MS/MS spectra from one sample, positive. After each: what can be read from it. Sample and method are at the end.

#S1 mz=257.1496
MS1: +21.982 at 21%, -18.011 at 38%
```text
98.0962 = 1000 C6H12N+ (loss of C6H9NO4)
98.0600 = 355 C5H8NO+ (loss of C7H13NO3)
70.0651 = 331 C4H8N+ (loss of C8H13NO4)
84.0807 = 174 C5H10N+ (loss of C7H11NO4)
185.1214 = 98
```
Ion C12H21N2O4+, likely [M+H]+ of C12H20N2O4; structure open. Estimated probability 0.75. Retention 12.8 min. Collision energy 50.
Candidates for C12H20N2O4 [M+H]+, with the chance of each: CCC(C)C(NC(=O)CN1CCCC1=O)C(=O)O: 0.10; CC(C)CC(NC(=O)C1CCCN1C=O)C(=O)O (in silico): 0.06; CCC(C)C(NC(=O)C1CCCN1C=O)C(=O)O (in silico): 0.05; CC(C)CC(NC(=O)CN1CCCC1=O)C(=O)O: 0.03; not listed: 0.76

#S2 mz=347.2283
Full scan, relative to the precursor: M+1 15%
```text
84.0807 = 1000 C5H10N+
129.1021 = 677 C6H13N2O+
72.0809 = 207 C4H10N+
130.0868 = 131 C6H12NO2+
74.0599 = 128 C3H8NO+
300.1077 = 116
302.3594 = 113
217.1671 = 109
320.0326 = 92
```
Tentatively Lys-Leu-Ser, CC(C)CC(NC(=O)C(N)CCCCN)C(=O)NC(CO)C(=O)O or a related isomer (C15H30N4O5, [M+H]+). Likely class: Polypeptides. Estimated probability 0.51. Retention 12.8 min. Collision energy 50.
Candidates for C15H30N4O5 [M+H]+, with the chance of each: Lys-Leu-Ser, CC(C)CC(NC(=O)C(N)CCCCN)C(=O)NC(CO)C(=O)O: 0.20; Lys-Ile-Ser, CCC(C)C(NC(=O)C(N)CCCCN)C(=O)NC(CO)C(=O)O: 0.05; not listed: 0.75

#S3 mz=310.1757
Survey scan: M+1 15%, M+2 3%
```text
84.0807 = 1000 C5H10N+
136.0755 = 711 C8H10NO+ (loss of C7H14N2O3)
130.0861 = 316 C6H12NO2+ (loss of C9H12N2O2)
147.1128 = 274 C6H15N2O2+ (loss of C9H9NO2)
91.0541 = 270 C7H7+
119.0492 = 180 C8H7O+ (loss of C7H17N3O3)
129.1021 = 177 C6H13N2O+ (loss of C9H11NO3)
110.0716 = 60 C5H8N3+
170.0466 = 21
```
Likely tyrosyllysine, NCCCCC(NC(=O)C(N)Cc1ccc(O)cc1)C(=O)O or a close isomer (C15H23N3O4, [M+H]+). Likely class: Carboxylic acids and derivatives. Estimated probability 0.73. Retention 12.8 min. Collision energy 50.
Candidates for C15H23N3O4 [M+H]+, with the chance of each: tyrosyllysine, NCCCCC(NC(=O)C(N)Cc1ccc(O)cc1)C(=O)O: 0.73; not listed: 0.27

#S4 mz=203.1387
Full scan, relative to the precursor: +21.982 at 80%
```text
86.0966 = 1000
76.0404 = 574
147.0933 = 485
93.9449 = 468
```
Ion C9H19N2O3+, likely [M+H]+ of C9H18N2O3; structure open. Retention 12.8 min. Collision energy 50.

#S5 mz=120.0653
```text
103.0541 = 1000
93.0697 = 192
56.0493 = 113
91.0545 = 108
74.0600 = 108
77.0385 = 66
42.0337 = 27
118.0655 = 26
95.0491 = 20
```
The ion is C4H10NO3+. The spectrum may be mixed. Retention 12.8 min. Collision energy 50.

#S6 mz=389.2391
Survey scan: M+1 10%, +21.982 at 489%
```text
84.0807 = 1000 C5H10N+
129.1022 = 445 C6H13N2O+
86.0964 = 270 C5H12N+
101.1064 = 66 C5H13N2+
130.0859 = 60 C6H12NO2+
217.1625 = 55
197.1647 = 52 C11H21N2O+ (loss of C6H12N2O5)
163.2136 = 47
143.9768 = 46
68.0188 = 46
```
Tentatively Lys-Ile-Glu, CCC(C)C(NC(=O)C(N)CCCCN)C(=O)NC(CCC(=O)O)C(=O)O or a related isomer (C17H32N4O6, [M+H]+). Likely class: Polypeptides. Estimated probability 0.51. Retention 12.8 min. Collision energy 50.
Candidates for C17H32N4O6 [M+H]+, with the chance of each: Lys-Ile-Glu, CCC(C)C(NC(=O)C(N)CCCCN)C(=O)NC(CCC(=O)O)C(=O)O: 0.30; Lys-Leu-Glu, CC(C)CC(NC(=O)C(N)CCCCN)C(=O)NC(CCC(=O)O)C(=O)O: 0.11; not listed: 0.59

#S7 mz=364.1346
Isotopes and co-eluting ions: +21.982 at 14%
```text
70.0650 = 1000 C4H8N+
84.0444 = 465 C4H6NO+
84.0807 = 396 C5H10N+
60.0442 = 263 C2H6NO+
172.1172 = 206
206.0008 = 189
168.8753 = 180
```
Tentatively Ser-Glu-Glu, NC(CO)C(=O)NC(CCC(=O)O)C(=O)NC(CCC(=O)O)C(=O)O or a related isomer (C13H21N3O9, [M+H]+). A better scan would help confirm this. Estimated probability 0.58. Retention 12.8 min. Collision energy 50.
Candidates for C13H21N3O9 [M+H]+, with the chance of each: Ser-Glu-Glu, NC(CO)C(=O)NC(CCC(=O)O)C(=O)NC(CCC(=O)O)C(=O)O: 0.58; not listed: 0.42

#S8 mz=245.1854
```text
70.0650 = 1000 C4H8N+ (loss of C8H17NO3)
71.0683 = 474
84.0806 = 215 C5H10N+ (loss of C7H15NO3)
85.0839 = 141
131.0898 = 60
148.1163 = 59
147.1125 = 53 C6H15N2O2+ (loss of C6H10O)
86.0963 = 51 C5H12N+ (loss of C7H13NO3)
130.0862 = 50 C6H12NO2+ (loss of C6H13NO)
129.1021 = 44 C6H13N2O+ (loss of C6H12O2)
130.1058 = 31
```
Ion C12H25N2O3+, likely [M+H]+ of C12H24N2O3; structure open. Likely class: Carboxylic acids and derivatives. Estimated probability 0.73. The spectrum may be mixed. Retention 12.8 min. Collision energy 50.
Candidates for C12H24N2O3 [M+H]+, with the chance of each: 6-amino-2-(hexanoylamino)hexanoic acid, CCCCCC(=O)NC(CCCCN)C(=O)O: 0.11; Ornithine-C7:0, CCCCCCC(=O)NC(CCCN)C(=O)O: 0.05; not listed: 0.84

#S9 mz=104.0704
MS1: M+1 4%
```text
56.0494 = 1000 C3H6N+ (loss of CH4O2)
61.0105 = 615
58.0652 = 78 C3H8N+ (loss of CH2O2)
57.0334 = 69 C3H5O+ (loss of CH5NO)
104.0706 = 54 precursor
74.0598 = 54 C3H8NO+ (loss of CH2O)
```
Ion C4H10NO2+, likely [M+H]+ of C4H9NO2; structure open. Estimated probability 0.86. Retention 12.8 min. Collision energy 50.
Candidates for C4H9NO2 [M+H]+, with the chance of each: (3-aminooxetan-3-yl)methanol, NC1(CO)COC1: 0.11; not listed: 0.89

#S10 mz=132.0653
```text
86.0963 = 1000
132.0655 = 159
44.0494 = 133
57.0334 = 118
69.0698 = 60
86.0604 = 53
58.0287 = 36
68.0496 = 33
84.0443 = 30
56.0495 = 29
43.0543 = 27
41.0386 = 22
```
The ion is C5H10NO3+. Much of the strong signal is not assigned to this ion. The spectrum may be mixed. Retention 12.8 min. Collision energy 50.

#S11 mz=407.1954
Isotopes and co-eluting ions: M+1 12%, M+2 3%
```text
84.0806 = 1000 C5H10N+
85.0841 = 456
129.1024 = 244 C6H13N2O+
130.1051 = 159
295.3329 = 82
70.0651 = 80 C4H8N+
60.8947 = 75
235.0969 = 72 C13H15O4+ (loss of C3H16N4O2S)
264.0557 = 67
55.0215 = 65
```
Tentatively Lys-Glu-Met, CSCCC(NC(=O)C(CCC(=O)O)NC(=O)C(N)CCCCN)C(=O)O or a related isomer (C16H30N4O6S, [M+H]+). A better scan would help confirm this. Estimated probability 0.57. Retention 12.8 min. Collision energy 50.
Candidates for C16H30N4O6S [M+H]+, with the chance of each: Lys-Glu-Met, CSCCC(NC(=O)C(CCC(=O)O)NC(=O)C(N)CCCCN)C(=O)O: 0.57; not listed: 0.43

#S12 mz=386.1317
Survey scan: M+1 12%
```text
86.0962 = 1000 C5H12N+
70.0649 = 985 C4H8N+
173.1279 = 660 C8H17N2O2+
60.0444 = 250 C2H6NO+
84.0806 = 157 C5H10N+
69.0698 = 137 C5H9+
128.1072 = 123 C7H14NO+
88.0396 = 121 C3H6NO2+
87.0552 = 102 C3H7N2O+
110.9646 = 99
312.7859 = 92
```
Ion C12H25N3O9P+, likely [M+H]+ of C12H24N3O9P; structure open. Estimated probability 0.77. Retention 12.8 min. Collision energy 50.
Candidates for C12H24N3O9P [M+H]+, with the chance of each: CC(C)CC(NC(=O)C(N)CO)C(=O)NC(COP(=O)(O)O)C(=O)O (in silico): 0.07; CCC(C)C(NC(=O)C(N)CO)C(=O)NC(COP(=O)(O)O)C(=O)O (in silico): 0.04; not listed: 0.89

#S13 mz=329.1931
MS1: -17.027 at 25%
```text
70.0651 = 1000 C4H8N+
329.1953 = 169 precursor
84.0810 = 169 C5H10N+
127.0864 = 142 C6H11N2O+
50.9583 = 133
135.0403 = 113
```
Tentatively Pro-Arg-Gly, NC(N)=NCCCC(NC(=O)C1CCCN1)C(=O)NCC(=O)O or a related isomer (C13H24N6O4, [M+H]+). Likely class: Polypeptides. A better scan would help confirm this. Estimated probability 0.62. Retention 12.8 min. Collision energy 50.
Candidates for C13H24N6O4 [M+H]+, with the chance of each: Pro-Arg-Gly, NC(N)=NCCCC(NC(=O)C1CCCN1)C(=O)NCC(=O)O: 0.62; not listed: 0.38

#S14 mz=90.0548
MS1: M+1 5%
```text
44.0494 = 1000 C2H6N+ (loss of CH2O2)
72.0807 = 31
90.0549 = 30 precursor
```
Tentatively Alanine, CC(N)C(=O)O (C3H7NO2, [M+H]+). Likely class: Carboxylic acids and derivatives. Estimated probability 0.51. Retention 12.8 min. Collision energy 50.
Candidates for C3H7NO2 [M+H]+, with the chance of each: Alanine, CC(N)C(=O)O: 0.51; Sarcosine, CNCC(=O)O: 0.13; not listed: 0.36

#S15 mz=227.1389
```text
70.0650 = 1000 C4H8N+ (loss of C7H11NO3)
110.0713 = 513
84.0805 = 441 C5H10N+ (loss of C6H9NO3)
71.0685 = 247
156.0764 = 203
210.1322 = 161
130.1058 = 161
129.1025 = 141 C6H13N2O+ (loss of C5H6O2)
58.0652 = 119 C3H8N+ (loss of C8H11NO3)
181.1330 = 111 C10H17N2O+ (loss of CH2O2)
85.0845 = 81
72.0807 = 78 C4H10N+ (loss of C7H9NO3)
153.1385 = 66 C9H17N2+ (loss of C2H2O3)
67.0000 = 56
```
Ion C11H19N2O3+, likely [M+H]+ of C11H18N2O3; structure open. Estimated probability 0.88. The spectrum may be mixed. Retention 12.8 min. Collision energy 50.

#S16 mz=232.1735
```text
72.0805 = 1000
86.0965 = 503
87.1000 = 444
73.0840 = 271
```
Tentatively ValylIsoleucine, CCC(C)C(NC(=O)C(N)C(C)C)C(=O)O or a related isomer (C11H22N2O3, [M+H]+). Likely class: Carboxylic acids and derivatives. The selected precursor is its M+1 isotope peak. Estimated probability 0.51. Retention 12.8 min. Collision energy 50.

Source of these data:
Source: Escherichia coli
MS platform: Thermo Orbitrap Exploris 240
Time: 4 h
Treatment: untreated growth control
Strain: clinical isolate
Material: culture supernatant
Title: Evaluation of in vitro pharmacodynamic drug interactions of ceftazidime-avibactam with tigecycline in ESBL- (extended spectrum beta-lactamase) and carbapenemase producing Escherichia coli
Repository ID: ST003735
